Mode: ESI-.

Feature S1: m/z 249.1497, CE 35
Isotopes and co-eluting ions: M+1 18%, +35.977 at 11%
79.957 <24>
103.123 <6>
205.160 <79> [C14H21O-]
249.149 <100> [precursor]
Call: Ion C15H21O3-, likely [M-H]- of C15H22O3; structure open. (p = 0.78). Retention 663 s.

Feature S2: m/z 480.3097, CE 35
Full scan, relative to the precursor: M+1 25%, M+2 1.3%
52.946 <1>
78.959 <18> [O3P-]
85.987 <1>
140.011 <2>
149.967 <2>
149.973 <1>
149.979 <2>
149.986 <3>
149.993 <2>
149.999 <2>
150.005 <1>
152.995 <4>
168.043 <3>
224.069 <8> [C7H15NO5P-]
242.080 <2>
255.233 <100> [C16H31O2-]
256.235 <3>
281.248 <12> [C18H33O2-]
282.252 <16>
283.253 <17>
407.223 <1>
440.394 <1>
458.030 <1>
480.309 <20> [precursor]
Call: Ion C23H47NO7P-, likely [M-H]- of C23H48NO7P; structure open. Class: Glycerophospholipids. (p = 0.96). Retention 667 s.
Possible structures for C23H48NO7P [M-H]- (probability): CCCCCCCCCCCCCCCC(=O)OCC(O)COP(=O)(O)OCCN(C)C (19%); CCCCCCCCCCCCCCCC(=O)OC(COCC)COP(=O)(O)OCCN (3%); something else (78%)

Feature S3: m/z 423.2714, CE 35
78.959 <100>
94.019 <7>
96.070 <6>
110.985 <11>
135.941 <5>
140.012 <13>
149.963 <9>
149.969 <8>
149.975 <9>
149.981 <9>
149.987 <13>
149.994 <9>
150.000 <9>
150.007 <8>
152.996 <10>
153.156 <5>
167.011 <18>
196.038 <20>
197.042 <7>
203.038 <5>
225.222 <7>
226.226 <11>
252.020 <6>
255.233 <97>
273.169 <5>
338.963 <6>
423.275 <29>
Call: Likely the lipid LPE O-15:1 (C20H42NO6P, [M-H]-). What was isolated is the M+1 isotope of that ion. (p = 0.73) The spectrum may be mixed. Retention 670 s.

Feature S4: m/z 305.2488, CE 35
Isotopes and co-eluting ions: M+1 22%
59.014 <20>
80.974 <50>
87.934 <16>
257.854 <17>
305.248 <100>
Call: Ion formula probably C20H33O2-. Retention 672 s.

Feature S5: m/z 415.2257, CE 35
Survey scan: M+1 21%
54.013 <3>
77.084 <3>
78.959 <5> [O3P-]
107.114 <3>
152.995 <35> [C3H6O5P-]
196.038 <5>
217.869 <3>
279.233 <100> [C18H31O2-]
280.237 <5>
415.225 <11> [precursor]
Call: Tentatively CPA(18:2(9Z,12Z)/0:0), CCCCCC=CCC=CCCCCCCCC(=O)OCC1COP(=O)(O)O1 or a related isomer (C21H37O6P, [M-H]-). (p = 0.69). Retention 685 s.
Possible structures for C21H37O6P [M-H]- (probability): CPA(18:2(9Z,12Z)/0:0), CCCCCC=CCC=CCCCCCCCC(=O)OCC1COP(=O)(O)O1 (69%); something else (31%)

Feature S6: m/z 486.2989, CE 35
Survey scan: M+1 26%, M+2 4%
54.033 <2>
58.984 <2>
65.905 <2>
78.959 <100> [O3P-]
84.041 <2>
110.990 <2>
122.001 <3>
140.011 <28> [C2H7NO4P-]
152.996 <3>
181.988 <2>
196.038 <29> [C5H11NO5P-]
196.078 <2>
240.837 <2>
297.051 <2>
317.374 <2>
473.284 <3>
486.299 <43> [precursor]
Call: A weak lead: LPE O-20:4, C25H46NO6P, [M-H]-. (p = 0.63). Retention 690 s.

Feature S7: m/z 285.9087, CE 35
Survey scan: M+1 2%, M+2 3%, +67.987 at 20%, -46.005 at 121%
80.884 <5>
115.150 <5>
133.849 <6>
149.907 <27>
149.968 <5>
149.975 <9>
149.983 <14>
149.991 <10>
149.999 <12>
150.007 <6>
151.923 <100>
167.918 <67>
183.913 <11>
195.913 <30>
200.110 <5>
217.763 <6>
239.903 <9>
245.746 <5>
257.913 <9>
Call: Likely inorganic or metal-containing ion. (p = 0.80). Retention 759 s.

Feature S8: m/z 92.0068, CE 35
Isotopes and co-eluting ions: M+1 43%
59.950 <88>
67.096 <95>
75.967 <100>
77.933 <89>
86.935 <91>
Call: Likely inorganic or metal-containing ion. (p = 0.65). Retention 783 s.

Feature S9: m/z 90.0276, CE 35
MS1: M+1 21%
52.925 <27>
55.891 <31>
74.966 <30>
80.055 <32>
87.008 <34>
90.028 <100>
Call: Ion formula probably C3H5O3-. What was isolated is the M+1 isotope of that ion. Retention 827 s.

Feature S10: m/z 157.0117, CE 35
53.177 <7>
71.559 <7>
73.722 <6>
73.876 <8>
89.024 <100> [C3H5O3-]
104.637 <7>
120.101 <7>
Call: Ion formula probably C4H6NaO5-. This ion alone may not settle the call. (p = 0.54) The spectrum may be mixed. Retention 829 s.

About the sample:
Source: Homo sapiens
Mass spectrometer: Thermo Fusion Tribrid Orbitrap
Preparation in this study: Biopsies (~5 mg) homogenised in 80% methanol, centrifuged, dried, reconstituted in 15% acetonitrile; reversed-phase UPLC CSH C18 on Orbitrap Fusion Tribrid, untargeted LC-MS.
Clinical group: non-IBD control
Treatment: none (non-IBD control)
Material: colon biopsy
Sample metadata: chromatography: Reversed phase; ACQUITY UPLC CSH C18 (100 x 1 mm, 1.7 um); factor: Control
Study: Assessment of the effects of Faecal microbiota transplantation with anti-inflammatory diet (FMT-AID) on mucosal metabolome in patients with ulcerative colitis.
